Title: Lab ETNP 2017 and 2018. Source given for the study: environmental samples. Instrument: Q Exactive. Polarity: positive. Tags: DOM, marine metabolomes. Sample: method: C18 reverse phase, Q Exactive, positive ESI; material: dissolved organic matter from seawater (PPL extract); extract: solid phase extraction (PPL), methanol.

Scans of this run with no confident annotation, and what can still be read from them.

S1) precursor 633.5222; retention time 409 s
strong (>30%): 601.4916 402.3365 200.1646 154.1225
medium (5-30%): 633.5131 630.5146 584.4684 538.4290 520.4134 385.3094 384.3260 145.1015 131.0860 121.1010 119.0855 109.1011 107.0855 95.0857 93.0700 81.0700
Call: Fragments with one fitting formula: 154.1225 C9H16NO+, 145.1015 C11H13+, 131.0860 C10H11+, 121.1010 C9H13+, 119.0855 C9H11+, 109.1011 C8H13+, 107.0855 C8H11+, 95.0857 C7H11+, 93.0700 C7H9+, 81.0700 C6H9+.

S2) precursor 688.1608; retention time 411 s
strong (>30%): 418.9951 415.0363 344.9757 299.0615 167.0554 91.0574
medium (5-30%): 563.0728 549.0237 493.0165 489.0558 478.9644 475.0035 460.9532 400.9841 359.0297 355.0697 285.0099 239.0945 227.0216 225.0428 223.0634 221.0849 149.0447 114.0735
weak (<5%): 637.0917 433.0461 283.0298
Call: Reads as siloxane background ion. (p = 0.95)

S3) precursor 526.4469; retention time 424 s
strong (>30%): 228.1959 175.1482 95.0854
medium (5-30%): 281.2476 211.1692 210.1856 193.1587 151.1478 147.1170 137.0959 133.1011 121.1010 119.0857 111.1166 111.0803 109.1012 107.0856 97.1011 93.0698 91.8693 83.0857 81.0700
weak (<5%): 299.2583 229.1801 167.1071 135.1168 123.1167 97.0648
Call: Tentative composition C31H60NO5+. Class: Carboxylic acids and derivatives. This scan alone may not settle the call. (p = 0.90).
Peaks: 81.0700 C6H9+; 83.0857 C6H11+; 93.0698 C7H9+; 95.0854 C7H11+; 97.0648 C6H9O+; 97.1011 C7H13+; 107.0856 C8H11+; 109.1012 C8H13+; 111.0803 C7H11O+; 111.1166 C8H15+; 119.0857 C9H11+; 121.1010 C9H13+; 133.1011 C10H13+; 135.1168 C10H15+; 137.0959 C9H13O+; 147.1170 C11H15+; 151.1478 C11H19+; 175.1482 C13H19+; 193.1587 C13H21O+; 210.1856 C13H24NO+; 211.1692 C13H23O2+; 228.1959 C13H26NO2+; 229.1801 C13H25O3+; 281.2476 C18H33O2+

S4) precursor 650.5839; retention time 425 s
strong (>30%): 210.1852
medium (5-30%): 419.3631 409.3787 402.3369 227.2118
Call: Tentative formulas, best first: C39H76N3O4+ (73% of fragment height).

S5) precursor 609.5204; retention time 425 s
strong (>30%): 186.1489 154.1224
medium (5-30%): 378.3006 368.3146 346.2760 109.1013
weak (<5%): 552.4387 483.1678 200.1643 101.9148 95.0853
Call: Tentative formulas, best first: C36H69N2O5+ (63% of fragment height). Under C36H69N2O5+: fragment formulas: 378.3006 C23H40NO3+, 368.3146 C22H42NO3+, 186.1489 C10H20NO2+, 154.1224 C9H16NO+, 109.1013 C8H13+.

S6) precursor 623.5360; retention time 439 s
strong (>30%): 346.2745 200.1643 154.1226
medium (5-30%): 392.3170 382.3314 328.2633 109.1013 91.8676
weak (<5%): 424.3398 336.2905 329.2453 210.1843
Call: Tentative formulas, best first: C37H71N2O5+ (63% of fragment height). Under C37H71N2O5+: fragment formulas: 392.3170 C24H42NO3+, 382.3314 C23H44NO3+, 328.2633 C22H34NO+, 200.1643 C11H22NO2+, 154.1226 C9H16NO+, 109.1013 C8H13+.

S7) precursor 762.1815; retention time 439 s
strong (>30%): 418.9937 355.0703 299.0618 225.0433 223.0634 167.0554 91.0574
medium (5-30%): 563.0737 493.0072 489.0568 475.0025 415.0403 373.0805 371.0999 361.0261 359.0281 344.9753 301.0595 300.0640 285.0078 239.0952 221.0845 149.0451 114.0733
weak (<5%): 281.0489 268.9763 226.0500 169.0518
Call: Reads as siloxane background ion. (p = 0.95)

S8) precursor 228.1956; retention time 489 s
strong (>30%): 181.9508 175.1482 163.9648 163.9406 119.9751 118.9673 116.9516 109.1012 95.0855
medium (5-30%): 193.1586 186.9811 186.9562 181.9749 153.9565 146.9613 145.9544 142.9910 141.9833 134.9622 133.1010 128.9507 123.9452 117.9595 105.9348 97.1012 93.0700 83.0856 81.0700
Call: Tentative composition C13H26NO2+. This spectrum alone may not be enough to confirm it. Some main peaks are unassigned, so the spectrum may be mixed.

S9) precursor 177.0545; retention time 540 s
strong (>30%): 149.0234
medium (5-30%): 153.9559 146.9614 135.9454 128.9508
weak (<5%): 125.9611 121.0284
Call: Tentatively Monoethyl phthalate, CCOC(=O)c1ccccc1C(=O)O (C10H10O4, [M+H-H2O]+). (p = 0.56).
Chance of each structure for C10H10O4 [M+H-H2O]+: Monoethyl phthalate, CCOC(=O)c1ccccc1C(=O)O, p=0.56; other, p=0.44
Peaks: 121.0284 C7H5O2+ loss of C3H4O; 149.0234 C8H5O3+ loss of C2H4
